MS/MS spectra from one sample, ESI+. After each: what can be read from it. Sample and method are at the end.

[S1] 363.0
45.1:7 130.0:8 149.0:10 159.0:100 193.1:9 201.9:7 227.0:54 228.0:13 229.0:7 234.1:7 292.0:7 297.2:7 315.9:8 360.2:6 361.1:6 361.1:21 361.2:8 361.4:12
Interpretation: Likely inorganic or metal-containing ion. This scan alone may not settle the call. (p = 0.67). Elutes at 12.0 min.

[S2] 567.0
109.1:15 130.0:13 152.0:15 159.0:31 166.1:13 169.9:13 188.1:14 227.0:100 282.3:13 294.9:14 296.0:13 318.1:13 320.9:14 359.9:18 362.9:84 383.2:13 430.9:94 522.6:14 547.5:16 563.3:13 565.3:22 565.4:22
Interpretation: Likely inorganic or metal-containing ion. This scan alone may not settle the call. (p = 0.70). Elutes at 10.9 min.

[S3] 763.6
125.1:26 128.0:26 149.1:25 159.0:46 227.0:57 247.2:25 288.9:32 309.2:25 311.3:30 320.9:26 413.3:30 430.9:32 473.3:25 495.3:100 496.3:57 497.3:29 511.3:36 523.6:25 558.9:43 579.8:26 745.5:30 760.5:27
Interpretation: Best ion formula, uncertain: C44H84NaO8+. This scan alone may not settle the call. Elutes at 10.0 min.

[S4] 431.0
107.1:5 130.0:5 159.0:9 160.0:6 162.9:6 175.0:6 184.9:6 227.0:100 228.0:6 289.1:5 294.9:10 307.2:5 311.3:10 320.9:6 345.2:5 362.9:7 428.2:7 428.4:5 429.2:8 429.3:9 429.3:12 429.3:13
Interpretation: Likely inorganic or metal-containing ion. This scan alone may not settle the call. (p = 0.77). Elutes at 12.3 min.

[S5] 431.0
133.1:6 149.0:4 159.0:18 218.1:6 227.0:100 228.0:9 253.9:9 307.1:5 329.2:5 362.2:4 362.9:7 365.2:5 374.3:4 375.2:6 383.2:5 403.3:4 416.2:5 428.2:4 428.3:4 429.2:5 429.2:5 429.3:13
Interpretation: Likely inorganic or metal-containing ion. This scan alone may not settle the call. (p = 0.58). Elutes at 11.8 min.

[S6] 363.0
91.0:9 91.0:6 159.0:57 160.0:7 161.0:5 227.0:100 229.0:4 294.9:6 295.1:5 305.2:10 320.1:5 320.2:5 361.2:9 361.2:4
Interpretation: Likely inorganic or metal-containing ion. (p = 0.80). Elutes at 12.5 min.

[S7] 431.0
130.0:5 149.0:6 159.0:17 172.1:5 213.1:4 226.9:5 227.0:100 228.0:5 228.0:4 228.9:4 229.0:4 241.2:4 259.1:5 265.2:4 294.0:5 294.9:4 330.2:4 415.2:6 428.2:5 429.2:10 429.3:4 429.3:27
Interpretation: Likely inorganic or metal-containing ion. (p = 0.80). Elutes at 12.3 min.

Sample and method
Organism: Cyanobacteria
Acquired on: maXis
Preparation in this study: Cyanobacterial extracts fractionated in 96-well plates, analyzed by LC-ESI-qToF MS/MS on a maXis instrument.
Sample: method: LC-ESI-qToF MS/MS, maXis
Study: Cyanobacteria
MassIVE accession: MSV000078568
